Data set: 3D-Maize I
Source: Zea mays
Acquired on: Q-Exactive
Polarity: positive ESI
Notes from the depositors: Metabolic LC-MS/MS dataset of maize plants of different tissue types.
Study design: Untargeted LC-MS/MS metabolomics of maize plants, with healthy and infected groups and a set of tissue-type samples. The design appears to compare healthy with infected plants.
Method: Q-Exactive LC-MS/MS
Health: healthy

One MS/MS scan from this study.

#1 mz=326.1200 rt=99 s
data = {85.0290: (37, "C4H5O2+"), 89.0603: (17, "C4H9O2+"), 97.0289: (19, "C5H5O2+"), 127.0389: (14, "C6H7O3+"), 133.0876: 11, 145.0496: (13, "C6H9O4+"), 148.0394: (26, "C8H6NO2+"), 162.0571: 8, 172.0415: 10, 190.0497: (71, "C10H8NO3+"), 214.0499: 34, 256.0607: 12, 283.1748: 16, 326.1208: (100, "C13H21NNaO7+ precursor")}
Result: Best ion formula, uncertain: C13H21NNaO7+. Another ion of the same compound would help confirm this.
